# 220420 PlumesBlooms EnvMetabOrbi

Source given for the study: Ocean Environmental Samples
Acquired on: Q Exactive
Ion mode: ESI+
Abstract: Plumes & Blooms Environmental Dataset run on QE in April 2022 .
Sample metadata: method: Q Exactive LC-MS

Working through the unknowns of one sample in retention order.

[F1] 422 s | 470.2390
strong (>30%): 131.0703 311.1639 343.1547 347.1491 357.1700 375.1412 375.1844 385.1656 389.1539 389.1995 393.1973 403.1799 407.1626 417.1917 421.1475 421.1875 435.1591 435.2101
Likely formula C23H32O9 ([M+NH4]+, ion C23H36NO9+).

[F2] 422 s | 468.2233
strong (>30%): 93.0701 [C7H9+] 109.0650 [C7H9O+] 313.1443 327.1593 [C20H23O4+] 341.1756 [C21H25O4+] 345.1696 [C20H25O5+] 355.1540 [C21H23O5+] 369.1689 373.1649 [C21H25O6+] 387.1781 391.1766 [C21H27O7+] 401.1573 405.1923 [C22H29O7+] 415.1685 419.1727 433.1794 433.2283 451.1959 [C23H31O9+]
Likely formula C23H30O9 ([M+NH4]+, ion C23H34NO9+). (p = 0.97)

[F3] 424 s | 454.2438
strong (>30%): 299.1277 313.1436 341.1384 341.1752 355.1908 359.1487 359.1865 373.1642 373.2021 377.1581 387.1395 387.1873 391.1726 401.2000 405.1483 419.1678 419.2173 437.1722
Likely formula C23H32O8 ([M+NH4]+, ion C23H36NO8+).

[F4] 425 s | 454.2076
strong (>30%): 165.0911 [C10H13O2+] 313.1436 [C19H21O4+] 341.1385 [C20H21O5+] 341.1756 [C21H25O4+] 355.1908 359.1485 [C20H23O6+] 359.1864 [C21H27O5+] 373.1643 [C21H25O6+] 373.2018 377.1575 387.1379 387.1866 391.1715 401.1991 405.1492 419.1691 419.2088 437.1726
Likely formula C22H28O9 ([M+NH4]+, ion C22H32NO9+). (p = 0.95)

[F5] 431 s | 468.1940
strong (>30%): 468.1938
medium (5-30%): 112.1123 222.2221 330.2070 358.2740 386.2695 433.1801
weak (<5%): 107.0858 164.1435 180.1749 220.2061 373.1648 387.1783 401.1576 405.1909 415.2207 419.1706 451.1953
Fragments with one fitting formula: 164.1435 C11H18N+, 112.1123 C7H14N+, 107.0858 C8H11+. No formula scored well. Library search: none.

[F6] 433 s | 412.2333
strong (>30%): 271.1332 289.1439 299.1282 [C18H19O4+] 299.1645 [C19H23O3+] 303.1593 [C18H23O4+] 317.1385 [C18H21O5+] 317.1752 [C19H25O4+] 331.1542 [C19H23O5+] 331.1913 [C20H27O4+] 335.1493 [C18H23O6+] 345.1329 345.1707 [C20H25O5+] 349.1651 [C19H25O6+] 359.1861 [C21H27O5+] 363.1440 377.1585 377.1974 [C21H29O6+] 395.1699
Likely formula C21H30O7 ([M+NH4]+, ion C21H34NO7+). (p = 0.97)

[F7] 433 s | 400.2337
strong (>30%): 163.1120 [C11H15O+] 181.1226 [C11H17O2+] 287.1646 [C18H23O3+]
medium (5-30%): 121.1014 [C9H13+] 125.0600 [C7H9O2+] 157.1013 [C12H13+] 217.1228 [C14H17O2+] 269.1541 [C18H21O2+] 305.1391 [C17H21O5+] 315.1599 [C19H23O4+] 319.1544 [C18H23O5+] 333.1333 333.1708 [C19H25O5+] 337.1653 [C18H25O6+] 347.1863 [C20H27O5+] 351.1443 365.1597 365.1974 [C20H29O6+]
Likely formula C20H30O7 ([M+NH4]+, ion C20H34NO7+). (p = 0.90)

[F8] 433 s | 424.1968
strong (>30%): 175.1121 [C12H15O+] 283.1331 [C18H19O3+] 311.1646 [C20H23O3+] 325.1802 329.1383 [C19H21O5+] 329.1754 [C20H25O4+] 343.1536 [C20H23O5+] 343.1913 347.1489 [C19H23O6+] 361.1640 [C20H25O6+] 361.2021 371.1480 371.1861 375.1438 [C20H23O7+] 389.1584 389.1974 407.1694 407.2090
Likely formula C21H26O8 ([M+NH4]+, ion C21H30NO8+). (p = 0.91)

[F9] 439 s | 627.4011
strong (>30%): 274.1805 [C17H24NO2+] 627.4019 [precursor]
medium (5-30%): 136.1123 [C9H14N+] 162.1281 [C11H16N+] 198.1491 [C11H20NO2+] 256.1699 [C17H22NO+] 292.2270 [C18H30NO2+] 310.2383 [C18H32NO3+] 336.2181 [C19H30NO4+] 583.4120 [C35H55N2O5+]
weak (<5%): 107.0856 [C8H11+] 114.0918 [C6H12NO+] 354.2262 609.3912 [C36H53N2O6+]
Likely formula C36H54N2O7 ([M+H]+, ion C36H55N2O7+). (p = 0.87)

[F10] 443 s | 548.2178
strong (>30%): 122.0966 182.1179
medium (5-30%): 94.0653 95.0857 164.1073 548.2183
Ranked ion formulas (unconfirmed): C24H40NO9P2+, score 0.51; C20H38NO16+, score 0.36. Assuming C24H40NO9P2+: main product ions: 182.1179 C10H16NO2+, 164.1073 C10H14NO+, 122.0966 C8H12N+, 95.0857 C7H11+, 94.0653 C6H8N+. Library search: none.

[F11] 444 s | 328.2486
strong (>30%): 140.1072 [C8H14NO+] 158.1178 [C8H16NO2+] 176.1284 [C8H18NO3+] 328.2488 [precursor]
medium (5-30%): 81.0701 [C6H9+] 95.0857 [C7H11+] 98.0966 [C6H12N+] 123.0806 [C8H11O+] 139.0755 [C8H11O2+] 141.0912 [C8H13O2+] 233.1177 261.1122 265.1439 279.1229 293.1386 293.1744 311.1489 311.2224 [C18H31O4+]
[M+H]+ of C18H33NO4; a weak lead is CC(C)CC1NC(=O)CCCCCCCC(C)OC(=O)CC1O or something close to it. (p = 0.54)

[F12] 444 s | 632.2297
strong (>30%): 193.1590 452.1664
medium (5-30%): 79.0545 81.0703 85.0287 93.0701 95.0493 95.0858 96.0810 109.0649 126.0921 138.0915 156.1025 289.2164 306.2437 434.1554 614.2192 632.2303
Losses from the precursor: H2O to 614.2192, C6H12O6 to 452.1664. Fragments with one fitting formula: 156.1025 C8H14NO2+, 138.0915 C8H12NO+, 109.0649 C7H9O+, 96.0810 C6H10N+, 95.0858 C7H11+, 95.0493 C6H7O+, 93.0701 C7H9+, 85.0287 C4H5O2+, 81.0703 C6H9+, 79.0545 C6H7+. Ranked ion formulas (unconfirmed): C38H34NO8+, score 0.38. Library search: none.

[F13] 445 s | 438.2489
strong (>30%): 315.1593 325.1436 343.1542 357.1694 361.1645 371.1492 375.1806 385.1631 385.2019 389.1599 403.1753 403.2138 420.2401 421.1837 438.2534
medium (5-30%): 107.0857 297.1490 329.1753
Fragments with one fitting formula: 107.0857 C8H11+. No formula scored well. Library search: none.

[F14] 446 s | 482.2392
strong (>30%): 95.0856 [C7H11+] 107.0857 [C8H11+] 109.0648 [C7H9O+] 119.0859 [C9H11+] 133.1011 [C10H13+] 135.0805 [C9H11O+] 161.0959 [C11H13O+] 292.0424 369.1702 [C22H25O5+] 373.9666 387.1836 401.1972 [C23H29O6+] 415.1761 [C23H27O7+] 419.2116 429.1850 433.1888 447.1986 465.2162
Likely formula C24H32O9 ([M+NH4]+, ion C24H36NO9+). (p = 0.86)

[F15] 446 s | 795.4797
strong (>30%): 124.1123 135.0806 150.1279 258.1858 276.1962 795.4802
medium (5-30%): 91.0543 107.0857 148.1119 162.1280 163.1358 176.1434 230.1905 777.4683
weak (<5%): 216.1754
Fragments with one fitting formula: 162.1280 C11H16N+, 150.1279 C10H16N+, 148.1119 C10H14N+, 135.0806 C9H11O+, 124.1123 C8H14N+, 107.0857 C8H11+, 91.0543 C7H7+. No formula scored well. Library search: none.

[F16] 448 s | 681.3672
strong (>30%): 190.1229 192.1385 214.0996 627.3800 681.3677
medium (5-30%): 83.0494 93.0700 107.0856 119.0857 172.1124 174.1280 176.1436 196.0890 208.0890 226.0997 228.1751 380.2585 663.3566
Losses from the precursor: H2O to 663.3566. Fragments with one fitting formula: 174.1280 C12H16N+, 172.1124 C12H14N+, 119.0857 C9H11+, 107.0856 C8H11+, 93.0700 C7H9+, 83.0494 C5H7O+. Ranked ion formulas (unconfirmed): C39H54ClN2O6+, score 0.09. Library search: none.

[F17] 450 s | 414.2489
strong (>30%): 181.1225 [C11H17O2+]
medium (5-30%): 112.0520 115.0755 [C6H11O2+] 125.0599 [C7H9O2+] 143.0704 [C7H11O3+] 157.1014 [C12H13+] 163.1119 [C11H15O+] 173.1327 [C13H17+] 174.1042 [C12H14O+•] 217.1226 [C14H17O2+] 234.1254 283.1694 [C19H23O2+] 287.1644 [C18H23O3+] 293.1545 301.1804 [C19H25O3+] 311.1644 [C20H23O3+] 329.1749 [C20H25O4+] 347.1856 [C20H27O5+]
Likely formula C21H32O7 ([M+NH4]+, ion C21H36NO7+). (p = 0.83)

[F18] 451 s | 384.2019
strong (>30%): 271.1333 [C17H19O3+] 289.1440 [C17H21O4+] 303.1596 [C18H23O4+] 307.1546 [C17H23O5+] 317.1387 [C18H21O5+] 321.1701 [C18H25O5+] 335.1494 [C18H23O6+] 343.1158 349.1649 [C19H25O6+] 349.2019 367.1756 [C19H27O7+]
medium (5-30%): 135.0806 [C9H11O+] 215.1070 229.1228 243.1385 [C16H19O2+] 275.1282 [C16H19O4+] 331.1536 [C19H23O5+] 331.1908
Likely formula C19H26O7 ([M+NH4]+, ion C19H30NO7+). (p = 0.96)

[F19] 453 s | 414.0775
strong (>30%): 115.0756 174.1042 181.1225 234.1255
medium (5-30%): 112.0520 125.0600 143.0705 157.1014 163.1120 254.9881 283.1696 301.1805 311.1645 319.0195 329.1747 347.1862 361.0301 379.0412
Losses from the precursor: H2O + NH3 to 379.0412. Fragments with one fitting formula: 163.1120 C11H15O+, 157.1014 C12H13+, 143.0705 C7H11O3+, 125.0600 C7H9O2+, 115.0756 C6H11O2+. Ranked ion formulas (unconfirmed): C11H22NNaO12P+, score 0.09. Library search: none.

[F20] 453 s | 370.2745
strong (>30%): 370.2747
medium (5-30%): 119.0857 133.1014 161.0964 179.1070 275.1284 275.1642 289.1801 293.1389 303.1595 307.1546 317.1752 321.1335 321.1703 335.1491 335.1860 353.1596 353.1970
Fragments with one fitting formula: 133.1014 C10H13+, 119.0857 C9H11+. No formula scored well. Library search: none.

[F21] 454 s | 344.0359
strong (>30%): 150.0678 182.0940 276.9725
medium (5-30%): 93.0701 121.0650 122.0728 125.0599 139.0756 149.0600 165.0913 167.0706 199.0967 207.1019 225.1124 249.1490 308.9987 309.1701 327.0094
Losses from the precursor: NH3 to 327.0094. Fragments with one fitting formula: 139.0756 C8H11O2+, 125.0599 C7H9O2+, 121.0650 C8H9O+, 93.0701 C7H9+. Ranked ion formulas (unconfirmed): C14H15ClNO5S+, score 0.37. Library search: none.

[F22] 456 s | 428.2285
strong (>30%): 255.1389 287.1647 [C18H23O3+] 301.1440 [C18H21O4+] 315.1594 [C19H23O4+] 333.1704 [C19H25O5+] 343.1539 [C20H23O5+] 347.1853 [C20H27O5+] 351.1815 [C19H27O6+] 361.1651 [C20H25O6+] 375.1809 [C21H27O6+] 379.1761 [C20H27O7+] 393.1942 411.2097
medium (5-30%): 135.0806 [C9H11O+] 333.1333 [C18H21O6+] 365.1988 379.1375 393.1522
Likely formula C21H30O8 ([M+NH4]+, ion C21H34NO8+). (p = 0.90)

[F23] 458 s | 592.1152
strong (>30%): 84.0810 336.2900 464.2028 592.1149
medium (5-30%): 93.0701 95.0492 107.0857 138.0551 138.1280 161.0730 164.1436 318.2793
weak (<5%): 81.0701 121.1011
Fragments with one fitting formula: 164.1436 C11H18N+, 138.1280 C9H16N+, 138.0551 C7H8NO2+, 107.0857 C8H11+, 95.0492 C6H7O+, 93.0701 C7H9+, 84.0810 C5H10N+. Possible markers: 84.0810 (lysine or pipecolate immonium). No formula scored well. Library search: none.

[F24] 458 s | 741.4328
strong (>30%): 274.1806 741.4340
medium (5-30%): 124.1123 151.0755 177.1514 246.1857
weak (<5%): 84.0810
Fragments with one fitting formula: 124.1123 C8H14N+. Ranked ion formulas (unconfirmed): C41H61N2O10+, score 0.37. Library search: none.

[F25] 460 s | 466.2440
strong (>30%): 173.0958 [C12H13O+] 353.1746 [C22H25O4+] 371.1857 [C22H27O5+] 385.2026 [C23H29O5+] 399.1839 403.2193 413.1938 417.2009 431.2090 449.2258
medium (5-30%): 83.0494 [C5H7O+] 95.0492 [C6H7O+] 107.0857 [C8H11+] 311.1642 325.1802 [C21H25O3+] 367.1903 [C23H27O4+] 403.1736 417.1433
Likely formula C24H32O8 ([M+NH4]+, ion C24H36NO8+). (p = 0.94)
